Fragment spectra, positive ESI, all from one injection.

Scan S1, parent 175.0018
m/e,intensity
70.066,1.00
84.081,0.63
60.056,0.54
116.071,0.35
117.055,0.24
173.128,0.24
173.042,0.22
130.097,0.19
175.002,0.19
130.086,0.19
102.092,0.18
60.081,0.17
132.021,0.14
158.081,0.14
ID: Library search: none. Formula: undetermined. Retention time: 0.3 min.

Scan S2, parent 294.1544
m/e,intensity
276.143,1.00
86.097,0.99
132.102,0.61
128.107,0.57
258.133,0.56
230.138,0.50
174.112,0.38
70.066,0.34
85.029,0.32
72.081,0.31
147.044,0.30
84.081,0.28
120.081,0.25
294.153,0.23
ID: Tentatively CC(C)CC(NC(C=O)C(O)C(O)C(O)CO)C(=O)O or a related isomer (C12H23NO7, [M+H]+). Estimated probability 0.64. Retention time: 0.6 min.
Assigned peaks: 294.153 = precursor; 276.143 = C12H22NO6+ loss of H2O; 230.138 = C11H20NO4+ loss of CH2O2 + H2O; 174.112 = C8H16NO3+ loss of C4H8O4; 147.044 = C9H7O2+ loss of C3H17NO5; 132.102 = C6H14NO2+ loss of C6H10O5; 128.107 = C7H14NO+ loss of C5H10O6; 120.081 = C8H10N+ loss of C4H14O7; 86.097 = C5H12N+; 85.029 = C4H5O2+; 84.081 = C5H10N+; 72.081 = C4H10N+; 70.066 = C4H8N+
Possible structures for C12H23NO7 [M+H]+ (probability): CC(C)CC(NC(C=O)C(O)C(O)C(O)CO)C(=O)O, p=64%; other, p=36%

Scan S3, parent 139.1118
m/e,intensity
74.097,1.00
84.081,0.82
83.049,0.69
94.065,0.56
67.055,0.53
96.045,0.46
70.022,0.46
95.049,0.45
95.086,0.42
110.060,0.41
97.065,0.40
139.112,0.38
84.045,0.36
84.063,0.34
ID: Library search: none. Formula: undetermined. Mass differences fit C3H6 to 97.065, C4H8 to 83.049. Small ions: 97.065 C6H9O+, 95.086 C7H11+, 95.049 C6H7O+, 94.065 C6H8N+, 84.081 C5H10N+, 83.049 C5H7O+, 67.055 C5H7+. Often a marker: 84.081 (lysine or pipecolate immonium); isomers are possible. Retention time: 0.2 min.

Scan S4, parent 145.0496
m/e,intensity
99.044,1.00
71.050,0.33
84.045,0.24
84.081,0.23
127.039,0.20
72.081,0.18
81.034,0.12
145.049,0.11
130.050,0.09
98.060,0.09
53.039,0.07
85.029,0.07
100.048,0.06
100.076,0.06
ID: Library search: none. Formula: undetermined. Mass differences fit H2O to 127.039, CH2O2 to 99.044, CH2O2 + H2O to 81.034, C2H2O3 to 71.050. Small ions: 99.044 C5H7O2+, 85.029 C4H5O2+, 84.045 C4H6NO+, 81.034 C5H5O+, 71.050 C4H7O+, 53.039 C4H5+. Often a marker: 84.045 (glutamate or glutamine fragment); isomers are possible. Retention time: 0.7 min.

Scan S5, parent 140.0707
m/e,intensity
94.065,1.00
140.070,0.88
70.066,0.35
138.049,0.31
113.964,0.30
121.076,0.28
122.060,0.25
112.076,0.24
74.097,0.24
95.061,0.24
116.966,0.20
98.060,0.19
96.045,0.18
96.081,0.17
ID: Ion formula probably C7H10NO2+. Estimated probability 0.82. Retention time: 0.8 min.
Assigned peaks: 140.070 = precursor; 122.060 = C7H8NO+ loss of H2O; 112.076 = C6H10NO+ loss of CO; 98.060 = C5H8NO+ loss of C2H2O; 96.081 = C6H10N+ loss of CO2; 96.045 = C5H6NO+ loss of C2H4O; 94.065 = C6H8N+ loss of CH2O2; 70.066 = C4H8N+ loss of C3H2O2

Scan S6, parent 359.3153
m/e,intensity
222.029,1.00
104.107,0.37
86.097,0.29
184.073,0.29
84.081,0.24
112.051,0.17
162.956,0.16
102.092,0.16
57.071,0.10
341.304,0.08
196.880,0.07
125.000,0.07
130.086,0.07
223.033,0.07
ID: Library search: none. Formula: undetermined. Small ions: 130.086 C6H12NO2+, 112.051 C4H6N3O+, 104.107 C5H14NO+, 102.092 C5H12NO+, 86.097 C5H12N+, 84.081 C5H10N+, 57.071 C4H9+. Often a marker: 104.107 (choline), 84.081 (lysine or pipecolate immonium); isomers are possible. Retention time: 0.2 min.

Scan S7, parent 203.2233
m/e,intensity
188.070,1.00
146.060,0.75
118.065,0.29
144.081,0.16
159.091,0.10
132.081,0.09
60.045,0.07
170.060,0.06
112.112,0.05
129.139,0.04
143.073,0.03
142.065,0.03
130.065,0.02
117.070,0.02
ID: Ion formula C10H27N4+; adduct and structure open. Much of the strong signal is not assigned to this ion. Retention time: 0.8 min.

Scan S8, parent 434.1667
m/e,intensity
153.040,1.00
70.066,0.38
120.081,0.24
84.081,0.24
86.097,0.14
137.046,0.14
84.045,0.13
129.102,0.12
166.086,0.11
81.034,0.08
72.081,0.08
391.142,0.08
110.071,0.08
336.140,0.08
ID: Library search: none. Tentative formulas, best first: C19H24N5O7+ (score 0.20, explains 89%). Small ions: 120.081 C8H10N+, 110.071 C5H8N3+, 86.097 C5H12N+, 84.081 C5H10N+, 84.045 C4H6NO+, 81.034 C5H5O+, 72.081 C4H10N+, 70.066 C4H8N+. Often a marker: 120.081 (phenylalanine immonium), 84.081 (lysine or pipecolate immonium), 70.066 (proline immonium); isomers are possible. Retention time: 0.7 min.

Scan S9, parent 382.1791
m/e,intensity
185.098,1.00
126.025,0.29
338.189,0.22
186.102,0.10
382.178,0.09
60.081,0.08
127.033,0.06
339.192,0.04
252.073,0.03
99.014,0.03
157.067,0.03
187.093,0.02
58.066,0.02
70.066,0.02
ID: Reads as metal adduct ion. Estimated probability 0.53. Retention time: 0.7 min.

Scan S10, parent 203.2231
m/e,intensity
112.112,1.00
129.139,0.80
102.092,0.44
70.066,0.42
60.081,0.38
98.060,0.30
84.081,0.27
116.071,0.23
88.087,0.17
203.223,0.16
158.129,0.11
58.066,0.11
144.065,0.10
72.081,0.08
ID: Spermine, NCCCNCCCCNCCCN; C10H26N4, [M+H]+. No standard was run. Retention time: 0.3 min.

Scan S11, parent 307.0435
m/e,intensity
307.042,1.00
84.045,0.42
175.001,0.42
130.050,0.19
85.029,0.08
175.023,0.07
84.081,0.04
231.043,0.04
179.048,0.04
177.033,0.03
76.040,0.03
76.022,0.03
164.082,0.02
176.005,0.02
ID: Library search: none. Tentative formulas, best first: C8H12N4O7P+ (score 0.57, explains 85%). Top candidate: [M+H]+ of C8H11N4O7P. Under C8H12N4O7P+: fragments: 164.082 C8H10N3O+, 130.050 C5H8NO3+, 85.029 C4H5O2+, 84.081 C5H10N+, 84.045 C4H6NO+, 76.040 C2H6NO2+. Mass differences fit C5H8O4 to 175.001. Retention time: 0.4 min.

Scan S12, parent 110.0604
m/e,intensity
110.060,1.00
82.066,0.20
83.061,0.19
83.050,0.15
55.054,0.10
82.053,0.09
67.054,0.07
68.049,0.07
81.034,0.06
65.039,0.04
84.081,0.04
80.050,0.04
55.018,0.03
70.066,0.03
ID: Ion formula probably C6H8NO+. Estimated probability 0.74. Retention time: 0.8 min.
Assigned peaks: 110.060 = precursor; 83.050 = C5H7O+ loss of HCN; 82.066 = C5H8N+ loss of CO; 81.034 = C5H5O+ loss of CH3N; 80.050 = C5H6N+ loss of CH2O; 68.049 = C4H6N+ loss of C2H2O; 67.054 = C5H7+ loss of HNCO; 65.039 = C5H5+ loss of CH3NO; 55.054 = C4H7+ loss of C2HNO; 55.018 = C3H3O+ loss of C3H5N

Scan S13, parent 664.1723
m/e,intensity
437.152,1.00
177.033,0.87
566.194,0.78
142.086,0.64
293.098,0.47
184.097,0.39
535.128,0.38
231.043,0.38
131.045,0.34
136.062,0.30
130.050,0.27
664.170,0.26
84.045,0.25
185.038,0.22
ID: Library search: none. Formula: undetermined. Small ions: 130.050 C5H8NO3+, 84.045 C4H6NO+. Often a marker: 84.045 (glutamate or glutamine fragment); isomers are possible. Retention time: 0.8 min.

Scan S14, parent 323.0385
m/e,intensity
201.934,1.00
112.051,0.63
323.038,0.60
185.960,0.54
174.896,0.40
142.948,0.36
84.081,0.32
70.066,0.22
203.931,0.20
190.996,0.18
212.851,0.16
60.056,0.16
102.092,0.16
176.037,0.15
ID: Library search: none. Formula: undetermined. Mass differences fit C5H8O4 to 190.996. Small ions: 112.051 C4H6N3O+, 102.092 C5H12NO+, 84.081 C5H10N+, 70.066 C4H8N+. Often a marker: 84.081 (lysine or pipecolate immonium), 70.066 (proline immonium); isomers are possible. Retention time: 0.4 min.

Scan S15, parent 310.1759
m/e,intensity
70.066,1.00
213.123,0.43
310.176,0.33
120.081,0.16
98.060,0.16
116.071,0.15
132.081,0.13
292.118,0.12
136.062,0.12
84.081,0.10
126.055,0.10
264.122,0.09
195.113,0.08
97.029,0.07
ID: Tentatively Pro-Pro-Pro, O=C(O)C1CCCN1C(=O)C1CCCN1C(=O)C1CCCN1 or a related isomer (C15H23N3O4, [M+H]+). Estimated probability 0.68. Retention time: 0.5 min.
Assigned peaks: 310.176 = precursor; 213.123 = C10H17N2O3+ loss of C5H7NO; 195.113 = C10H15N2O2+ loss of C5H9NO2; 136.062 = C4H10NO4+ loss of C11H14N2; 132.081 = C9H10N+ loss of C6H14N2O4; 126.055 = C6H8NO2+ loss of C9H16N2O2; 120.081 = C8H10N+ loss of C7H14N2O4; 116.071 = C5H10NO2+ loss of C10H14N2O2; 98.060 = C5H8NO+; 97.029 = C5H5O2+; 84.081 = C5H10N+; 70.066 = C4H8N+
Possible structures for C15H23N3O4 [M+H]+ (probability): Pro-Pro-Pro, O=C(O)C1CCCN1C(=O)C1CCCN1C(=O)C1CCCN1, p=68%; other, p=32%

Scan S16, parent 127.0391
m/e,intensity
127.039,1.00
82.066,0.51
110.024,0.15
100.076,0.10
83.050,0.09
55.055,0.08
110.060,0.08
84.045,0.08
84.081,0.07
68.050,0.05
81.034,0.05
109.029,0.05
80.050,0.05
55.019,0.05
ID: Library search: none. Formula: undetermined. Mass differences fit H2O to 109.029, CO2 to 83.050, CH2O2 to 81.034. Small ions: 109.029 C6H5O2+, 83.050 C5H7O+, 81.034 C5H5O+, 55.055 C4H7+, 55.019 C3H3O+. Retention time: 0.5 min.

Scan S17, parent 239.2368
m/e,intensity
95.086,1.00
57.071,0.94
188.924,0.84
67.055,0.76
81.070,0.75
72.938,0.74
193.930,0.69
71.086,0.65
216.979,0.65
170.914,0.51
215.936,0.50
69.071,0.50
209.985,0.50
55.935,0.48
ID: Ion formula C16H31O+; adduct and structure open. Much of the strong signal is not assigned to this ion. Retention time: 0.2 min.

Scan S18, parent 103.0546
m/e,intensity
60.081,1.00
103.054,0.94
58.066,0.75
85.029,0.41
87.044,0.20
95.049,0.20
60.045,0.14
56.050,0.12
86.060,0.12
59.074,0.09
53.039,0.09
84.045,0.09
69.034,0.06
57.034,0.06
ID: Ion formula probably C8H7+. This spectrum alone may not be enough to confirm it. Much of the strong signal is not assigned to this ion. Retention time: 0.7 min.

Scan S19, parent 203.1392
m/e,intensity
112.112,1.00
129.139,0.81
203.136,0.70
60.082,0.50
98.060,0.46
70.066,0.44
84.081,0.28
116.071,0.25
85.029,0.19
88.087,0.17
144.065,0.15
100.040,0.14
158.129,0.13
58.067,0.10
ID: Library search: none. Formula: undetermined. Mass differences fit C3H9N to 144.065, C2H2O3 to 129.139. Small ions: 158.129 C7H16N3O+, 144.065 C6H10NO3+, 129.139 C7H17N2+, 116.071 C5H10NO2+, 112.112 C7H14N+, 100.040 C4H6NO2+, 98.060 C5H8NO+, 85.029 C4H5O2+, 84.081 C5H10N+. Often a marker: 85.029 (the acylcarnitine marker), 84.081 (lysine or pipecolate immonium); isomers are possible. Retention time: 0.4 min.

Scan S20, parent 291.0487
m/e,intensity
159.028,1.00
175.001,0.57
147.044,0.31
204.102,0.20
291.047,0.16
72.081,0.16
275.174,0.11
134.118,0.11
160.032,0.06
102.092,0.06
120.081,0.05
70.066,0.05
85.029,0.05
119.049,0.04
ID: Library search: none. Tentative formulas, best first: C8H12N4O6P+ (score 0.27, explains 72%). Small ions: 72.081 C4H10N+, 70.066 C4H8N+. Retention time: 0.5 min.

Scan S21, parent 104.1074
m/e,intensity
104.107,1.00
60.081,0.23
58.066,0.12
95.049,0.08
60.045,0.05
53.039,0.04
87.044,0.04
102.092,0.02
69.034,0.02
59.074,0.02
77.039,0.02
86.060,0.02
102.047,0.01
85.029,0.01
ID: Tentatively Choline, C[N+](C)(C)CCO or a related isomer (C5H14NO, [M]+). Class: Organonitrogen compounds. Estimated probability 0.67. Retention time: 0.7 min.
Assigned peaks: 104.107 = precursor; 60.081 = C3H10N+ loss of C2H4O; 60.045 = C2H6NO+ loss of C3H8; 58.066 = C3H8N+ loss of C2H6O; 53.039 = C4H5+ loss of CH9NO
Possible structures for C5H14NO [M]+ (probability): Choline, C[N+](C)(C)CCO, p=46%; other, p=54%

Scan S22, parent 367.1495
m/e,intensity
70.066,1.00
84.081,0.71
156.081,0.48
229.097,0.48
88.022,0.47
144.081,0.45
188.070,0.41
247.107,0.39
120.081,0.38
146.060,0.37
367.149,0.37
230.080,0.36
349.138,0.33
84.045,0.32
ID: C17H23N2O7+; most likely C17H22N2O7 as [M+H]+. No structure assigned. Estimated probability 0.72. Retention time: 0.7 min.
Assigned peaks: 367.149 = precursor; 247.107 = C13H15N2O3+ loss of C4H8O4; 229.097 = C13H13N2O2+ loss of C4H10O5; 188.070 = C11H10NO2+ loss of C6H13NO5; 156.081 = C11H10N+; 146.060 = C9H8NO+; 144.081 = C10H10N+; 120.081 = C8H10N+; 84.081 = C5H10N+; 84.045 = C4H6NO+; 70.066 = C4H8N+

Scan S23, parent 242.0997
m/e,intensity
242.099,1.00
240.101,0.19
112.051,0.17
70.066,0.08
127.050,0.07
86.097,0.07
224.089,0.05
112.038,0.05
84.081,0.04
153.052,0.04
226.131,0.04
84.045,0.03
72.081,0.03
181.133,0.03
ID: Ion formula probably C9H17NNaO5+. Estimated probability 0.71. Retention time: 0.7 min.
Assigned peaks: 242.099 = precursor; 224.089 = C9H15NNaO4+ loss of H2O; 153.052 = C6H10NaO3+ loss of C3H7NO2; 112.038 = C3H7NNaO2+ loss of C6H10O3; 86.097 = C5H12N+ loss of C4H5NaO5; 84.081 = C5H10N+ loss of C4H7NaO5; 84.045 = C4H6NO+ loss of C5H11NaO4; 72.081 = C4H10N+ loss of C5H7NaO5; 70.066 = C4H8N+ loss of C5H9NaO5
Possible structures for C9H17NO5 [M+Na]+ (probability): pantothenic acid, CC(C)(CO)C(O)C(=O)NCCC(=O)O, p=17%; other, p=83%

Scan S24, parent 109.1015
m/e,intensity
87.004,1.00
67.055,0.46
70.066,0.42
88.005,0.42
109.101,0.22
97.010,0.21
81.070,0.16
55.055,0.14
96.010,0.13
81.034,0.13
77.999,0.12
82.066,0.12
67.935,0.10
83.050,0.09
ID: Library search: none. Formula: undetermined. Mass differences fit C2H4 to 81.070, C3H6 to 67.055. Small ions: 81.070 C6H9+, 67.055 C5H7+, 55.055 C4H7+. Retention time: 0.2 min.

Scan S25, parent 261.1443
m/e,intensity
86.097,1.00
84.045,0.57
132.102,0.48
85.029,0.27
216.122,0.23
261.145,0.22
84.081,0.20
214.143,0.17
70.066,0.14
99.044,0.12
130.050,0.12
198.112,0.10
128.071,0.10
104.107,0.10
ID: Tentatively gamma-Glutamylleucine, CC(C)CC(NC(=O)CCC(N)C(=O)O)C(=O)O or a related isomer (C11H20N2O5, [M+H]+). Estimated probability 0.60. Retention time: 0.7 min.
Assigned peaks: 261.145 = precursor; 198.112 = C10H16NO3+ loss of CH5NO2; 132.102 = C6H14NO2+ loss of C5H7NO3; 130.050 = C5H8NO3+ loss of C6H13NO2; 128.071 = C6H10NO2+ loss of C5H11NO3; 104.107 = C5H14NO+ loss of C6H7NO4; 99.044 = C5H7O2+ loss of C6H14N2O3; 86.097 = C5H12N+ loss of C6H9NO5; 85.029 = C4H5O2+ loss of C7H16N2O3; 84.081 = C5H10N+ loss of C6H11NO5; 84.045 = C4H6NO+ loss of C7H15NO4; 70.066 = C4H8N+ loss of C7H13NO5
Possible structures for C11H20N2O5 [M+H]+ (probability): gamma-Glutamylleucine, CC(C)CC(NC(=O)CCC(N)C(=O)O)C(=O)O, p=40%; gamma-Glu-Ile, CCC(C)C(NC(=O)CCC(N)C(=O)O)C(=O)O, p=24%; 2-[[(4S)-4-amino-4-carboxybutanoyl]amino]hexanoic acid, CCCCC(NC(=O)CCC(N)C(=O)O)C(=O)O, p=6%; Glu-Leu, CC(C)CC(NC(=O)C(N)CCC(=O)O)C(=O)O, p=4%; other, p=26%

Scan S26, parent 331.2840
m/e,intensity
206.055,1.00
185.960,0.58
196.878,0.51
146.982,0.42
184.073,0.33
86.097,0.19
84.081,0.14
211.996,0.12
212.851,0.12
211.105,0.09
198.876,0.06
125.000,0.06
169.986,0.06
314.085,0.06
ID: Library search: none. Formula: undetermined. Small ions: 86.097 C5H12N+, 84.081 C5H10N+. Retention time: 0.2 min.

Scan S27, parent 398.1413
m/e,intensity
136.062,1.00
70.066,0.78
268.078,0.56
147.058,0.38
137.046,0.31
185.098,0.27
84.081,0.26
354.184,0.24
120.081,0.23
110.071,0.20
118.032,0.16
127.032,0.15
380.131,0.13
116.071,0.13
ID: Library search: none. Formula: undetermined. Small ions: 120.081 C8H10N+, 116.071 C5H10NO2+, 110.071 C5H8N3+, 84.081 C5H10N+, 70.066 C4H8N+. Often a marker: 120.081 (phenylalanine immonium), 110.071 (histidine immonium), 84.081 (lysine or pipecolate immonium); isomers are possible. Retention time: 0.6 min.

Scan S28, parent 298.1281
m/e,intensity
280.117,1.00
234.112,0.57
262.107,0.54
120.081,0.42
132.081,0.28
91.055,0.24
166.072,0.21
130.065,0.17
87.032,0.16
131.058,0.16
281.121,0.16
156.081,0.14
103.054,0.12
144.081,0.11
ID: C14H20NO6+; most likely C14H19NO6 as [M+H]+. No structure assigned. Estimated probability 0.96. Retention time: 0.7 min.
Assigned peaks: 234.112 = C13H16NO3+ loss of CH2O2 + H2O; 166.072 = C5H12NO5+ loss of C9H8O; 156.081 = C11H10N+ loss of C3H10O6; 144.081 = C10H10N+ loss of C4H10O6; 132.081 = C9H10N+ loss of C5H10O6; 130.065 = C9H8N+ loss of C5H12O6; 120.081 = C8H10N+ loss of C6H10O6; 103.054 = C8H7+ loss of C6H13NO6; 91.055 = C7H7+
Possible structures for C14H19NO6 [M+H]+ (probability): O=C(O)C(Cc1ccccc1)NCC1(O)OCC(O)C1O, p=24%; O=C(O)C(Cc1ccccc1)NCC(=O)C(O)C(O)CO, p=19%; other, p=57%

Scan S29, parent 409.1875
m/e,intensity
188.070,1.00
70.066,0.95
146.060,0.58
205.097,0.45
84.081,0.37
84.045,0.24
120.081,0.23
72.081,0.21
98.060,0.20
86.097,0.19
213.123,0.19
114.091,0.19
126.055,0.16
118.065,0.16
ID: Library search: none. Formula: undetermined. Small ions: 120.081 C8H10N+, 118.065 C8H8N+, 114.091 C6H12NO+, 98.060 C5H8NO+, 86.097 C5H12N+, 84.081 C5H10N+, 84.045 C4H6NO+, 72.081 C4H10N+, 70.066 C4H8N+. Often a marker: 120.081 (phenylalanine immonium), 86.097 (leucine or isoleucine immonium), 84.081 (lysine or pipecolate immonium); isomers are possible. Retention time: 0.8 min.

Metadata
Species: Mus musculus
Acquired on: Q Exactive Plus
This injection: method: C8 column, positive mode, Q Exactive Plus; health: acute Chagas disease; strain: C3H/HeJ; treatment: infected, vehicle (water); time: 17 days after infection; material: liver
Study: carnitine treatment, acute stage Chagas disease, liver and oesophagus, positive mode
